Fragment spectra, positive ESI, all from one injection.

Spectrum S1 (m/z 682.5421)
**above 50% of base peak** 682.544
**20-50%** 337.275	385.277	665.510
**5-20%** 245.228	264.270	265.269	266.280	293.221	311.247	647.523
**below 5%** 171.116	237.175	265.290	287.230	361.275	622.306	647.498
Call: Best ion formula, uncertain: C43H72NO5+. Elutes at 7.1 min.

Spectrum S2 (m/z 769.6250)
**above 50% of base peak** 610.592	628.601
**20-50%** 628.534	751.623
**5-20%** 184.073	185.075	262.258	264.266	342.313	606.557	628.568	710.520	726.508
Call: Composition C44H86N2O6P+; not identified further. Elutes at 7.4 min.

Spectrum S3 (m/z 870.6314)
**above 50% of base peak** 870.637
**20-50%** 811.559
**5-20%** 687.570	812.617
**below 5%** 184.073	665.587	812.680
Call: Likely the lipid PC O-42:6 (C50H90NO7P, [M+Na]+). Estimated probability 0.85. Elutes at 7.4 min.
Peak formulas, by exact mass: 811.559 C47H81NaO7P+ (C3H9N lost); 870.637 precursor

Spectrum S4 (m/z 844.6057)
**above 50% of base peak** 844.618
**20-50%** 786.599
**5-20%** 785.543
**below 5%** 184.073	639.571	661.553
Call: Best ion formula, uncertain: C44H88NNaO10P+. This ion alone may not settle the call. Estimated probability 0.72. Elutes at 7.4 min.

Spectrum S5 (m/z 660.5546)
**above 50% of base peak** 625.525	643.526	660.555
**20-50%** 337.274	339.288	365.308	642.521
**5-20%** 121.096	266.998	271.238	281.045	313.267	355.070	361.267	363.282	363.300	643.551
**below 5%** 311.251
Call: Composition C41H74NO5+; not identified further. A better scan would help confirm this. Elutes at 7.5 min.

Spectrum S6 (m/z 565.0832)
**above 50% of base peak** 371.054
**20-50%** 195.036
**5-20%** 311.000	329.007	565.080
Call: Candidate ion formulas, none certain: C16H27N2O16P2+ (score 0.31, explains 94%). Elutes at 7.5 min.

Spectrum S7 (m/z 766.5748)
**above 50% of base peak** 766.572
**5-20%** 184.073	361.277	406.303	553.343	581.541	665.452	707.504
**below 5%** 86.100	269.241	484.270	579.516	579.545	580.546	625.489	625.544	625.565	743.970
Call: Best ion formula, uncertain: C44H81NO7P+. Likely class: Glycerophospholipids. Estimated probability 0.76. Elutes at 7.6 min.
Peak formulas, by exact mass: 184.073 C5H15NO4P+; 361.277 C26H35N+•; 579.516 C40H67O2+ (C4H14NO5P lost); 580.546 C40H70NO+ (C4H11O6P lost); 665.452 C38H66O7P+ (C6H15N lost); 707.504 C41H72O7P+ (C3H9N lost); 766.572 precursor

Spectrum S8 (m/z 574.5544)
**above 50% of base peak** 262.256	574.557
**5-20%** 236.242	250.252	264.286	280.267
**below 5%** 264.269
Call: Best ion formula, uncertain: C38H72NO2+. This ion alone may not settle the call. Elutes at 7.6 min.

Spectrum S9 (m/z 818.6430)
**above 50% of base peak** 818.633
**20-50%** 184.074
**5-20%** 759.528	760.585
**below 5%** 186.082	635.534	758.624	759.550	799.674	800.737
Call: Best ion formula, uncertain: C47H90NNaO6P+. This ion alone may not settle the call. Estimated probability 0.56. Elutes at 7.6 min.

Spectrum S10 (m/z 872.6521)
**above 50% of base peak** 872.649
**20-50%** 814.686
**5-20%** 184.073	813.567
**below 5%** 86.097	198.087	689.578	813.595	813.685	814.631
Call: Best ion formula, uncertain: C50H92NNaO7P+. Elutes at 7.6 min.

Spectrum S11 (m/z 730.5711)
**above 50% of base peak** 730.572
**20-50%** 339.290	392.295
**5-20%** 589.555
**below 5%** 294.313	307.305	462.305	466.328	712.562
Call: A weak lead: PE O-36:2, C41H80NO7P, [M+H]+. Estimated probability 0.55. Elutes at 7.7 min.
Peak formulas, by exact mass: 339.290 C21H39O3+; 392.295 C27H38NO+; 466.328 C23H49NO6P+; 589.555 C39H73O3+ (C2H8NO4P lost); 712.562 C41H79NO6P+ (H2O lost); 730.572 precursor

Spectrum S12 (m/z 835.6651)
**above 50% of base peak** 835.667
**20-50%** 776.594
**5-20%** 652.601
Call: Likely the lipid SM 42:2;O2 (C47H93N2O6P, [M+Na]+). Estimated probability 0.82. Elutes at 7.7 min.
Peak formulas, by exact mass: 776.594 C44H84NNaO6P+ (C3H9N lost); 835.667 precursor

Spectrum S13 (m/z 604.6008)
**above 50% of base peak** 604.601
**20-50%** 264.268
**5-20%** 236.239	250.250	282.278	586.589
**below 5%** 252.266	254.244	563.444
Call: Best ion formula, uncertain: C40H78NO2+. A better scan would help confirm this. Estimated probability 0.72. Elutes at 7.9 min.
Peak formulas, by exact mass: 264.268 C18H34N+; 604.601 precursor

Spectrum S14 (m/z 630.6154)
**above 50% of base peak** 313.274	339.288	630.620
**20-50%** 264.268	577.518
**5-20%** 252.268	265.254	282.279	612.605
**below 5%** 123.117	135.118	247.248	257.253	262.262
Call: Best ion formula, uncertain: C42H80NO2+. A better scan would help confirm this. Elutes at 7.9 min.

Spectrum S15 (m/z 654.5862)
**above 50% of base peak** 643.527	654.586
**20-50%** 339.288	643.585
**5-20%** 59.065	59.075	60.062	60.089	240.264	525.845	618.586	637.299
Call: Best ion formula, uncertain: C39H77N2O5+. The selected precursor is its M+1 isotope peak. Elutes at 8.0 min.

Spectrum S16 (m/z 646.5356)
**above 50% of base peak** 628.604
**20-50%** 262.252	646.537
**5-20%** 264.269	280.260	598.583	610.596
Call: Best ion formula, uncertain: C38H73NNaO5+. This ion alone may not settle the call. Some main peaks are unassigned, so the spectrum may be mixed. Elutes at 8.1 min.

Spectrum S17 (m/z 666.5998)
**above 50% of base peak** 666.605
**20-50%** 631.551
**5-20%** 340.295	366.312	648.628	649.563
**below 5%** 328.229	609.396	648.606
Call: Best ion formula, uncertain: C41H80NO5+. A better scan would help confirm this. Elutes at 8.1 min.

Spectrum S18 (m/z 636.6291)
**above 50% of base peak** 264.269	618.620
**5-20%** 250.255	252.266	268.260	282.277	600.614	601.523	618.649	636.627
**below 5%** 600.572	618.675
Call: Best ion formula, uncertain: C41H82NO3+. This ion alone may not settle the call. Estimated probability 0.79. Elutes at 8.1 min.
Peak formulas, by exact mass: 250.255 C17H32N+; 264.269 C18H34N+; 618.620 C41H80NO2+ (H2O lost); 636.627 precursor

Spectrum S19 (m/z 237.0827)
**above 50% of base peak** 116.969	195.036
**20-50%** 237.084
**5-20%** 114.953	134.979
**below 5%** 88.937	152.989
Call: Reads as calcium adduct ion (CaC8H21O3S+). Estimated probability 0.93. Elutes at 8.4 min.

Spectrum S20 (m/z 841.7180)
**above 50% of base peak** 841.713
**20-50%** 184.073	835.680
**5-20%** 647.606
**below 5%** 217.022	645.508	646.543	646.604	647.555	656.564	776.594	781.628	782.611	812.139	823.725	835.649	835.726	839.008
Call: Best ion formula, uncertain: C49H98N2O6P+. This ion alone may not settle the call. Elutes at 8.4 min.

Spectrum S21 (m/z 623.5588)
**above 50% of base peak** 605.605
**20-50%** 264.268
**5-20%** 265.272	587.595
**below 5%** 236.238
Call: Composition C39H75O5+; not identified further. Some main peaks are unassigned, so the spectrum may be mixed. Elutes at 8.5 min.

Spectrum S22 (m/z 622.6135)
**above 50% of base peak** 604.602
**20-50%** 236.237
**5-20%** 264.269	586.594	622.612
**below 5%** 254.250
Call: A weak lead: Cer 40:1;O2, C40H79NO3, [M+H]+. Estimated probability 0.56. Elutes at 8.5 min.
Peak formulas, by exact mass: 236.237 C16H30N+; 264.269 C18H34N+; 586.594 C40H76NO+ (2 H2O lost); 604.602 C40H78NO2+ (H2O lost); 622.612 precursor

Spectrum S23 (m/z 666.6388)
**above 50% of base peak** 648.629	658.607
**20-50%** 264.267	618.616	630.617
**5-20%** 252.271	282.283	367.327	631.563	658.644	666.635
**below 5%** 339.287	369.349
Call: A weak lead: Cer 42:1;O3, C42H83NO4, [M+H]+. A better scan would help confirm this. Estimated probability 0.50. Elutes at 8.7 min.
Peak formulas, by exact mass: 630.617 C42H80NO2+ (2 H2O lost); 648.629 C42H82NO3+ (H2O lost); 666.635 precursor

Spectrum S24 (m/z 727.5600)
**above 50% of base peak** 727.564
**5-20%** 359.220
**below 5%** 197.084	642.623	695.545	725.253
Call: Best ion formula, uncertain: C47H76NaO4+. This ion alone may not settle the call. Estimated probability 0.55. Elutes at 8.8 min.
Peak formulas, by exact mass: 359.220 C20H32NaO4+; 727.564 precursor

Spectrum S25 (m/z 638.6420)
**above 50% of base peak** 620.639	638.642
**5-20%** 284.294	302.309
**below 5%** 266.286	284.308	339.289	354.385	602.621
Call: Composition C41H84NO3+; not identified further. A better scan would help confirm this. Elutes at 8.9 min.

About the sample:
Organism or sample type: Homo sapiens
Material: plasma
Method: QTOF positive mode
Study: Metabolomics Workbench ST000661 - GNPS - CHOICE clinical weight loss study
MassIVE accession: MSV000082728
